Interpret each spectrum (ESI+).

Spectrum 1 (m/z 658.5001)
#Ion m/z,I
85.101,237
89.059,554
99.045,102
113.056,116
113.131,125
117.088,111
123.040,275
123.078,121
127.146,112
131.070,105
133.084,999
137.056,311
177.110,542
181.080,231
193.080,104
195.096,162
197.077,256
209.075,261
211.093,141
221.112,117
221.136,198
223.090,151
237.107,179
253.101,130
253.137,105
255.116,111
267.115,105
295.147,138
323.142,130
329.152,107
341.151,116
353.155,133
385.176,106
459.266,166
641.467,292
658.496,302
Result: By mass alone: 99.045 C5H7O2+, 85.101 C6H13+. RT 7.6 min.

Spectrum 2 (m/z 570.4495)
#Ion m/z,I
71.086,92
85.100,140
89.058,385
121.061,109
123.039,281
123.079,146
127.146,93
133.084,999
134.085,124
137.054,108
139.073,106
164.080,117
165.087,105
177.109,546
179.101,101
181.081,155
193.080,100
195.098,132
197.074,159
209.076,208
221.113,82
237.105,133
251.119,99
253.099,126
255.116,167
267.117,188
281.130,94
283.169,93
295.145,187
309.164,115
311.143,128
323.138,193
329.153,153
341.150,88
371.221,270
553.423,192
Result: Precursor loses NH3 to 553.423. By mass alone: 85.100 C6H13+, 71.086 C5H11+. RT 7.6 min.

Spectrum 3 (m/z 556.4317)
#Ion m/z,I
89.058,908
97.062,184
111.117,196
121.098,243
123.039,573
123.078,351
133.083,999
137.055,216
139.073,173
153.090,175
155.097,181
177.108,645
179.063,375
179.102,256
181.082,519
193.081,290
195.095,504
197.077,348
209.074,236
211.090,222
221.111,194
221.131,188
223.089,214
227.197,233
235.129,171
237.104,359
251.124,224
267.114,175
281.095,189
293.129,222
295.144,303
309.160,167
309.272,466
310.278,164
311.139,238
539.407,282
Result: Precursor loses NH3 to 539.407. By mass alone: 111.117 C8H15+. RT 7.4 min.

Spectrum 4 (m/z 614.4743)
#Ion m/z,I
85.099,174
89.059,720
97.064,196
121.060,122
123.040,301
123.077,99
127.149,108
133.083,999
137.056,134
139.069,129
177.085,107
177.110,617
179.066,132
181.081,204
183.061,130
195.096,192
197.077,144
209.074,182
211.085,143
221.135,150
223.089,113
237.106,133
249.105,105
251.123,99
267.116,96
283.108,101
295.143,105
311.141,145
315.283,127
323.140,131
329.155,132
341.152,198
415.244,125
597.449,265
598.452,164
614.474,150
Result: Precursor loses NH3 to 597.449. By mass alone: 89.059 C4H9O2+. Possible markers: 89.059 (polyethylene glycol unit). RT 7.6 min.

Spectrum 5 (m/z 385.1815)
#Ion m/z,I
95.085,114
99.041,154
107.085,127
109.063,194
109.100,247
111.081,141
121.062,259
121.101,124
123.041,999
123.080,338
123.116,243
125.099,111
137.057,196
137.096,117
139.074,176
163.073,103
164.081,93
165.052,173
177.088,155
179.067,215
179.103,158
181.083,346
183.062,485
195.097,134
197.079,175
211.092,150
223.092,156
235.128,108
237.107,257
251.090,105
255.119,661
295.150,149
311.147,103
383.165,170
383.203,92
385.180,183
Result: By mass alone: 121.101 C9H13+, 111.081 C7H11O+, 107.085 C8H11+. RT 9.4 min.

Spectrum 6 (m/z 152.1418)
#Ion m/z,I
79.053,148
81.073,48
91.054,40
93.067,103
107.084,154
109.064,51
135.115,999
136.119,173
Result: Precursor loses NH3 to 135.115, C2H7N to 107.084, C3H9N to 93.067. RT 8.0 min.

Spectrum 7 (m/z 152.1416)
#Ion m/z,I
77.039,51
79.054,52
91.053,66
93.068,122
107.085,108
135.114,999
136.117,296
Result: Formula candidates: C8H19NNa+ 0.10. Precursor loses NH3 to 135.114, C2H7N to 107.085, C3H9N to 93.068. By mass alone: 79.054 C6H7+. RT 8.0 min.

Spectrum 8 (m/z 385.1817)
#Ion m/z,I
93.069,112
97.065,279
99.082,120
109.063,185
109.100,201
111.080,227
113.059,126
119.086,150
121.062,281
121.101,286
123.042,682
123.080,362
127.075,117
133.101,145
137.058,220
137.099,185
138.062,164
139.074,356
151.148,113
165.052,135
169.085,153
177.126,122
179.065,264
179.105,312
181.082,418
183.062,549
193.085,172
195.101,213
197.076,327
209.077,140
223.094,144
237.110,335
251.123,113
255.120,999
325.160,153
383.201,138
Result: Precursor loses C2H4O2 to 325.160. By mass alone: 151.148 C11H19+, 133.101 C10H13+, 121.101 C9H13+, 119.086 C9H11+, 99.082 C6H11O+, 97.065 C6H9O+, 93.069 C7H9+. RT 9.9 min.

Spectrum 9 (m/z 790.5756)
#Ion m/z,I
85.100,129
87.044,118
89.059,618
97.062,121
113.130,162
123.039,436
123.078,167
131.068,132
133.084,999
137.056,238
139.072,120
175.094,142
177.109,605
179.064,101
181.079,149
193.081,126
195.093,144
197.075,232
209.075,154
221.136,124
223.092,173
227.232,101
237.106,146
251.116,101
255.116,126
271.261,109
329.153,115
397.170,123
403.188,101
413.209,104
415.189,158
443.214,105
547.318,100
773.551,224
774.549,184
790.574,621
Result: Precursor loses NH3 to 773.551. By mass alone: 89.059 C4H9O2+, 87.044 C4H7O2+, 85.100 C6H13+. Possible markers: 89.059 (polyethylene glycol unit). RT 7.6 min.

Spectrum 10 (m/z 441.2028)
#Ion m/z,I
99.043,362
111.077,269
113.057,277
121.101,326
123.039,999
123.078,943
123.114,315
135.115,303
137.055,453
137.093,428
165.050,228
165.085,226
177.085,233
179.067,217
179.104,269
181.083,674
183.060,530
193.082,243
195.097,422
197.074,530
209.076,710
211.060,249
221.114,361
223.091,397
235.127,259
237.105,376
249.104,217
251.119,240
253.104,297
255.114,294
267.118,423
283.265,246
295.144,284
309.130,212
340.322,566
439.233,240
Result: Precursor loses C6H10O4 to 295.144. By mass alone: 121.101 C9H13+. RT 7.9 min.

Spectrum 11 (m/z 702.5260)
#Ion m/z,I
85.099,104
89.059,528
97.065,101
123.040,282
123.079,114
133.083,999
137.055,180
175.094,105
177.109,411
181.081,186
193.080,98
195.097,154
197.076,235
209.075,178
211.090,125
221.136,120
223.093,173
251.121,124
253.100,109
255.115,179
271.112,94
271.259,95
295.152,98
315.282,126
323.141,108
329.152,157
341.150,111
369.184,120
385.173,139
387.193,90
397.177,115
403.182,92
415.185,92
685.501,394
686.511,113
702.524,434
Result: Precursor loses NH3 to 685.501. By mass alone: 89.059 C4H9O2+. Possible markers: 89.059 (polyethylene glycol unit). RT 7.6 min.

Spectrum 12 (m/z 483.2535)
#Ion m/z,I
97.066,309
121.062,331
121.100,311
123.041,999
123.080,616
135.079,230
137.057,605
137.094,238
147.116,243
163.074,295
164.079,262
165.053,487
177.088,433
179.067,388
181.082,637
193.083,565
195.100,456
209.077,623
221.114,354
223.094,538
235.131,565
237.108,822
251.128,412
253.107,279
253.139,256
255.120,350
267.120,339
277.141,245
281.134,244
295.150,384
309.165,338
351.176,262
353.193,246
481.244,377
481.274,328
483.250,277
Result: By mass alone: 97.066 C6H9O+. RT 9.9 min.

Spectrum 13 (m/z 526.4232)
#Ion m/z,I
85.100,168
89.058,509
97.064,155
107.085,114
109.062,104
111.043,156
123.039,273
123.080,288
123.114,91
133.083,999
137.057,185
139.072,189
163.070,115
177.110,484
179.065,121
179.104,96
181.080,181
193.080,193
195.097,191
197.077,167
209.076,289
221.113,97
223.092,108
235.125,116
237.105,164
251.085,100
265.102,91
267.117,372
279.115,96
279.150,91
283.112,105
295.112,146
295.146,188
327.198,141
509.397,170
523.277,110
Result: Precursor loses NH3 to 509.397. By mass alone: 107.085 C8H11+, 85.100 C6H13+. RT 7.7 min.

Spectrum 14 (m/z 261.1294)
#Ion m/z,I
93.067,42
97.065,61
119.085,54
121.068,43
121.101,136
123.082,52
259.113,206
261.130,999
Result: Formula candidates: C16H21OS+ 0.13. By mass alone: 121.101 C9H13+, 119.085 C9H11+. RT 9.1 min.

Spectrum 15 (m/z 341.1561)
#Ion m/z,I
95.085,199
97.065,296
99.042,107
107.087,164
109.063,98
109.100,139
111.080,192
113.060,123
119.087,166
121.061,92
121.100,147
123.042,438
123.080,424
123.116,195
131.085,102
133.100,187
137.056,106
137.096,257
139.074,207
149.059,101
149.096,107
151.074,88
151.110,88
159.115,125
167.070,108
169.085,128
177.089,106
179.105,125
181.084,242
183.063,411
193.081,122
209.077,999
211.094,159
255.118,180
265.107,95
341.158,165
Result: C15H26NaO7+; most likely C15H26O7 as [M+Na]+. No structure assigned. RT 10.0 min.
Peaks: 95.085 C7H11+; 97.065 C6H9O+; 99.042 C3H8NaO2+; 109.063 C5H10NaO+; 111.080 C7H11O+; 113.060 C6H9O2+; 119.087 C9H11+; 121.100 C9H13+; 123.042 C5H8NaO2+; 131.085 C10H11+; 133.100 C10H13+; 137.096 C9H13O+; 149.059 C9H9O2+; 149.096 C10H13O+; 151.074 C7H12NaO2+; 151.110 C8H16NaO+; 167.070 C9H11O3+; 169.085 C9H13O3+; 177.089 C9H14NaO2+; 179.105 C9H16NaO2+; 181.084 C8H14NaO3+; 183.063 C7H12NaO4+; 209.077 C9H14NaO4+; 211.094 C9H16NaO4+; 341.158 C15H26NaO7+ (precursor)

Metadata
Species: Homo sapiens
Instrument: maXis
Study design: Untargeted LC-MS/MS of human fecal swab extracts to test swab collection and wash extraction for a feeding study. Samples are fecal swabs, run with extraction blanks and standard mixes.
This injection: extract: 90% ethanol, resuspended in 50% methanol; material: feces (swab extract); method: C18 RP-UHPLC, positive ESI, Bruker maXis Impact HD
Project: feeding study
